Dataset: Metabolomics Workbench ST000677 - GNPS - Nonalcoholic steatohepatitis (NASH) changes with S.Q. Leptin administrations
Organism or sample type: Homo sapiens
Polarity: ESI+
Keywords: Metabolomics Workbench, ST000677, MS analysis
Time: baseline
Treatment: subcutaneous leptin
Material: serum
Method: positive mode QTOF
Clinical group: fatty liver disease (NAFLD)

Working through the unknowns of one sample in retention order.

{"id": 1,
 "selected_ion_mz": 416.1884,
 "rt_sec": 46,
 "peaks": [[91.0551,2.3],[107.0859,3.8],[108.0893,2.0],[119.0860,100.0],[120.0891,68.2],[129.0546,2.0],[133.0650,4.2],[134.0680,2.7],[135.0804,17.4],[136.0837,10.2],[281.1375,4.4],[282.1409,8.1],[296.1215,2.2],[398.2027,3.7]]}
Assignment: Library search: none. No confident formula. Low-mass fragments fit 135.0804 C9H11O+, 119.0860 C9H11+.

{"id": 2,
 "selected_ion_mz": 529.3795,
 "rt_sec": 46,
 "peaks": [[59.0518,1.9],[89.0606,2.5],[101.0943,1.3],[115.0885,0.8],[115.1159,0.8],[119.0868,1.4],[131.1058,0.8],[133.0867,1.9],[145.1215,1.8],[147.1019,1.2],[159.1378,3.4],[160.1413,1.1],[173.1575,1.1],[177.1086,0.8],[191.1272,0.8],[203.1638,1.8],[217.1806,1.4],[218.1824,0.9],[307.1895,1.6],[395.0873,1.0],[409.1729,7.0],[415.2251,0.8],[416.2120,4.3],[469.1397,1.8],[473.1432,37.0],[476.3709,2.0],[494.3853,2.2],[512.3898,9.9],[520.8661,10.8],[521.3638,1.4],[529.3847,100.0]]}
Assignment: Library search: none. No confident formula. Low-mass fragments fit 159.1378 C9H19O2+, 133.0867 C6H13O3+.

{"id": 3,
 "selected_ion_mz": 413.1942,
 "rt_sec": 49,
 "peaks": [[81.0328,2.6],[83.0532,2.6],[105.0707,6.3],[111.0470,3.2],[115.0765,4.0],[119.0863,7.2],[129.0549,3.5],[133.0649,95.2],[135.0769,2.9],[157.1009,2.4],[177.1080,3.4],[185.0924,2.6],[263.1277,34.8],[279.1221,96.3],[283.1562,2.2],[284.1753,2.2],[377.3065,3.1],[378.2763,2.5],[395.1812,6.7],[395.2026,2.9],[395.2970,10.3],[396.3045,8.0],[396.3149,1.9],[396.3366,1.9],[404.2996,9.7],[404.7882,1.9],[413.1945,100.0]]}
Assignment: Fragment formulas: 279.1221 C15H19O5+, 263.1277 C15H19O4+, 133.0649 C9H9O+, 119.0863 C9H11+, 105.0707 C8H9+. C24H29O6+; most likely C24H28O6 as [M+H]+. No structure assigned. Estimated probability 0.87.

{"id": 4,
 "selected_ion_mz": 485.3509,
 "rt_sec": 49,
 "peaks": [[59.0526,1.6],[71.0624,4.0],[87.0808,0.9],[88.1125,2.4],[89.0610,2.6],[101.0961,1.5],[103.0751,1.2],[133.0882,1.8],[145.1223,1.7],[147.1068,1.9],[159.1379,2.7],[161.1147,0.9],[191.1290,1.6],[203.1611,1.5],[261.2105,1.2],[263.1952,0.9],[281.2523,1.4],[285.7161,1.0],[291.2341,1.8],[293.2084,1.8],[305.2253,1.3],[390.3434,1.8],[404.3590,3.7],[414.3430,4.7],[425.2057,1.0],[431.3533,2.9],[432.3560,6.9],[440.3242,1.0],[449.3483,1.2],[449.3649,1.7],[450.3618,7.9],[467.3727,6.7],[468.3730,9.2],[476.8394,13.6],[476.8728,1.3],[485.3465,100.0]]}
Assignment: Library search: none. No confident formula. Low-mass fragments fit 159.1379 C9H19O2+, 145.1223 C8H17O2+, 101.0961 C6H13O+, 88.1125 C5H14N+, 87.0808 C5H11O+.

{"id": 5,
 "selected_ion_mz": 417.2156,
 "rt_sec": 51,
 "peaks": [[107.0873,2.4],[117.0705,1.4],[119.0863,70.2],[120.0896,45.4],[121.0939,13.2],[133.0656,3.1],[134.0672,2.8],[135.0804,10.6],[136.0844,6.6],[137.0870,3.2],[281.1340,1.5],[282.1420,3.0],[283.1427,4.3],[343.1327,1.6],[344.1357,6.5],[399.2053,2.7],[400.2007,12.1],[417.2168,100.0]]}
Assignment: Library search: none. Ranked ion formulas (unconfirmed): C26H29N2O3+ (62% of fragment height). The first would be C26H28N2O3 as [M+H]+. Low-mass fragments fit 135.0804 C9H11O+, 119.0863 C9H11+.

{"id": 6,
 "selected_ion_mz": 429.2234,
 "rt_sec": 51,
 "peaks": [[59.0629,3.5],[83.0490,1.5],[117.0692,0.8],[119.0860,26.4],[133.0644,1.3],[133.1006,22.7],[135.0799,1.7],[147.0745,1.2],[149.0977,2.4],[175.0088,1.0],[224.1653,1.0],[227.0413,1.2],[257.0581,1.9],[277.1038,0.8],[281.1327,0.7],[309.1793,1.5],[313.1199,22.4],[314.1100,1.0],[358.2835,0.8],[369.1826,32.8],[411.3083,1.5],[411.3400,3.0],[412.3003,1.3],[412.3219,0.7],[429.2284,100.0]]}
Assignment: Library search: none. No confident formula. Low-mass fragments fit 133.1006 C10H13+, 119.0860 C9H11+.

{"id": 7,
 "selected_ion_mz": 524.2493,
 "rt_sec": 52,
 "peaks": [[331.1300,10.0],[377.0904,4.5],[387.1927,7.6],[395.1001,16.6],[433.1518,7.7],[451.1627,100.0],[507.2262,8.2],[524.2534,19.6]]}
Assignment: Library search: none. No confident formula.

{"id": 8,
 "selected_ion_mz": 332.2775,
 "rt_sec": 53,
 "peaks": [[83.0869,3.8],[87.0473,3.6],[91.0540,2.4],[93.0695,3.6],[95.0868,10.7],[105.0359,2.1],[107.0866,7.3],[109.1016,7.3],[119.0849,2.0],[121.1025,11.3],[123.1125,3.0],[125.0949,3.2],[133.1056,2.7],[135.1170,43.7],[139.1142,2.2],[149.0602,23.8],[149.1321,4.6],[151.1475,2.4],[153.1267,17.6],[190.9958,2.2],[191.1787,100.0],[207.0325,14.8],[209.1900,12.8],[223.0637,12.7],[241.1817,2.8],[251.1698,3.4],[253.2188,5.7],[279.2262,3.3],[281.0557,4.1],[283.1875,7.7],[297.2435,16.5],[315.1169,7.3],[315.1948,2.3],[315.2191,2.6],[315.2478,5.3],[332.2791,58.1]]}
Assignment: The ion is C18H38NO4+. This scan alone may not settle the call.

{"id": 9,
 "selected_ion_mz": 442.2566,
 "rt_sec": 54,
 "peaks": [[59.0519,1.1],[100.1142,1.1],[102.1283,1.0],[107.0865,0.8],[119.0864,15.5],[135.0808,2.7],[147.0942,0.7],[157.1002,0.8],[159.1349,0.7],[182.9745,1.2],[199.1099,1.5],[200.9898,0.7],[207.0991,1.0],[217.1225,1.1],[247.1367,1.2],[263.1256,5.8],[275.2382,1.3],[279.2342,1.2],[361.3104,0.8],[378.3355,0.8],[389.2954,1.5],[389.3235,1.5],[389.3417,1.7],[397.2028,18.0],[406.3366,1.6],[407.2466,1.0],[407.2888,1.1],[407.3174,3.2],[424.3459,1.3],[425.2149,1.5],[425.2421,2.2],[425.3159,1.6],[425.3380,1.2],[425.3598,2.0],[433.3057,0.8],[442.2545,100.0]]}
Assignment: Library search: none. No confident formula. Low-mass fragments fit 135.0808 C9H11O+, 102.1283 C6H16N+.

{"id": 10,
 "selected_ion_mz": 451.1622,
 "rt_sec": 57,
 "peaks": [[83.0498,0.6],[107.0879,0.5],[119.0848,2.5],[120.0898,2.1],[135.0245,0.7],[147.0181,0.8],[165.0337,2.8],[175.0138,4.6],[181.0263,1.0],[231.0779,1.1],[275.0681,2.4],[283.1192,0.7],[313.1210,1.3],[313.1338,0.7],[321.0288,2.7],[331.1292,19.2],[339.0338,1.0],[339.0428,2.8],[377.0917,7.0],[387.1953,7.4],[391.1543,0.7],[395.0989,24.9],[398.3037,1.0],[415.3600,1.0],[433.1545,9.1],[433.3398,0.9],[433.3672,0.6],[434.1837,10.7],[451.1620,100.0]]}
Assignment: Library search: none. No confident formula. Neutral losses: H2O to 433.1545. Low-mass fragments fit 119.0848 C9H11+.

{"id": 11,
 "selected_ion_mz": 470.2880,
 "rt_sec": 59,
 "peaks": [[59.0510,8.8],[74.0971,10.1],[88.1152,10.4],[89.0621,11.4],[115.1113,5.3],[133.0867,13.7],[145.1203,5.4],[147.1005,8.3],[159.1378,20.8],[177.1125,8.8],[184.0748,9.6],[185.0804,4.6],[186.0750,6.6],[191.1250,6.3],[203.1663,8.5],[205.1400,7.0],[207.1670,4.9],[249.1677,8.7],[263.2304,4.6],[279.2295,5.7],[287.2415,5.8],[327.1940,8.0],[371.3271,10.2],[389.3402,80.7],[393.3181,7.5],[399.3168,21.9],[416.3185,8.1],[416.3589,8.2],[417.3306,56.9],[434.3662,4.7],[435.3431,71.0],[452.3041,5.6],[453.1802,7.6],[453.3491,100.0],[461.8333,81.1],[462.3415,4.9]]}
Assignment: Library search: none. No confident formula. Low-mass fragments fit 159.1378 C9H19O2+, 133.0867 C6H13O3+, 74.0971 C4H12N+.

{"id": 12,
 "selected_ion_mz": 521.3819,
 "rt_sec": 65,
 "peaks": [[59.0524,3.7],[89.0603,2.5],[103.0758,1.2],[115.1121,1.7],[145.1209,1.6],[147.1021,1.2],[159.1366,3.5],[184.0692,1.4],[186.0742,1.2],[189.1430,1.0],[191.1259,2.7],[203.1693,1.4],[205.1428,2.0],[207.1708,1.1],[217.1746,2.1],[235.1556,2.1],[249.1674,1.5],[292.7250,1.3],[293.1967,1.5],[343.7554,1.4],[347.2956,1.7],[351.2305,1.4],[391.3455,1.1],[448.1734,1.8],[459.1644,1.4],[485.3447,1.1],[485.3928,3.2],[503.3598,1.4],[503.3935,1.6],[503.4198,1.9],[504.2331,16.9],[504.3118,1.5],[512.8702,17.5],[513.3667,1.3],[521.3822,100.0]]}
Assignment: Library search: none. No confident formula. Low-mass fragments fit 147.1021 C7H15O3+, 115.1121 C7H15O+, 103.0758 C5H11O2+, 89.0603 C4H9O2+.

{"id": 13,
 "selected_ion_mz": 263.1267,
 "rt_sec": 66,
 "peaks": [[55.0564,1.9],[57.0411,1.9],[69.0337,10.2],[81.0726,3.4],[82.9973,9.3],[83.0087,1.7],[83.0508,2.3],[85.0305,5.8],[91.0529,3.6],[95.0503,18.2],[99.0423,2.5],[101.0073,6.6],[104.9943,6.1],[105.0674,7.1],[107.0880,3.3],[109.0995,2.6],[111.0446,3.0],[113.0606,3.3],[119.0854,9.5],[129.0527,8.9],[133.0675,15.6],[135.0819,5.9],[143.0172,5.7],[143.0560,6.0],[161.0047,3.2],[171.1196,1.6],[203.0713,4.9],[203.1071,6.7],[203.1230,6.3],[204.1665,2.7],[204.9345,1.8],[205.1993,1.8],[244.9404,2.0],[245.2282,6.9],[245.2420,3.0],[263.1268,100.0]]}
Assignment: Tentative composition C15H19O4+. This scan alone may not settle the call.

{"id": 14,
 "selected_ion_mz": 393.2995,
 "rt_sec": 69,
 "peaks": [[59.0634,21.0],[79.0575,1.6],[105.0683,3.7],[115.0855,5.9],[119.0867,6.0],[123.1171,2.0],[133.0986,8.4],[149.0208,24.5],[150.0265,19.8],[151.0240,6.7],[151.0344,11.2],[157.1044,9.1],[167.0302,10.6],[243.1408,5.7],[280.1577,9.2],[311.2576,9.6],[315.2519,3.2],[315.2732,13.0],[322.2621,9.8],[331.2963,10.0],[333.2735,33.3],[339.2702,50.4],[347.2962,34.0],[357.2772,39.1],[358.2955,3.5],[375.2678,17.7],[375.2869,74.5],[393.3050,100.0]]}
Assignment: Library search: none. No confident formula. Neutral losses: CH2O2 to 347.2962, 3 H2O to 339.2702.

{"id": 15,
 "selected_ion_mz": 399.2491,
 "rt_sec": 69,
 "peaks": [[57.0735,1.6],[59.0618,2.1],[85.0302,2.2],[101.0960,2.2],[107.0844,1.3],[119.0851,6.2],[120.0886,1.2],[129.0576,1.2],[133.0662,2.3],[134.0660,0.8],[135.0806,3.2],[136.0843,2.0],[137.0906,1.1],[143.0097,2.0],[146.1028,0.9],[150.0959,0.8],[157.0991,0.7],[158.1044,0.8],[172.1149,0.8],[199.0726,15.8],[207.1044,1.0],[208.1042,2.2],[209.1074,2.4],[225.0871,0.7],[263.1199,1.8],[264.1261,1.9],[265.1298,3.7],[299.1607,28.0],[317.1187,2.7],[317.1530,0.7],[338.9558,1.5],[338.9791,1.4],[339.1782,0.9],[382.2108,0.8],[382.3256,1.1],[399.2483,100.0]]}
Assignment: Likely Tri(butoxyethyl)phosphate, CCCCOCCOP(=O)(OCCOCCCC)OCCOCCCC or a close isomer (C18H39O7P, [M+H]+). Class: Organic phosphoric acids and derivatives. Estimated probability 0.89.
Possible structures for C18H39O7P [M+H]+ (probability): Tri(butoxyethyl)phosphate, CCCCOCCOP(=O)(OCCOCCCC)OCCOCCCC, p=0.53; tris[1-(2-methylpropoxy)ethyl] phosphate, CC(C)COC(C)OP(=O)(OC(C)OCC(C)C)OC(C)OCC(C)C, p=0.12; something else, p=0.35

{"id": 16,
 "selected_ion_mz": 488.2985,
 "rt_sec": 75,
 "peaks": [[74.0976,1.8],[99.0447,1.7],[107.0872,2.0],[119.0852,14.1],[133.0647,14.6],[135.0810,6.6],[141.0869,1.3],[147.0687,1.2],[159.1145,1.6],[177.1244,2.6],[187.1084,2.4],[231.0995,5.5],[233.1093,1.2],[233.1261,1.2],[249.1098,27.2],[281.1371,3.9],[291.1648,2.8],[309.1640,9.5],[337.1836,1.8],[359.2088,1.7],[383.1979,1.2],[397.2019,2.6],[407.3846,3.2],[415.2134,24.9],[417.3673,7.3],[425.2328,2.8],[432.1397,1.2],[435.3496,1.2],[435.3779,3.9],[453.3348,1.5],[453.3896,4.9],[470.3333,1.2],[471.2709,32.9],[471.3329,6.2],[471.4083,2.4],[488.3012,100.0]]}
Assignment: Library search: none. No confident formula. Low-mass fragments fit 135.0810 C9H11O+, 119.0852 C9H11+, 99.0447 C5H7O2+.
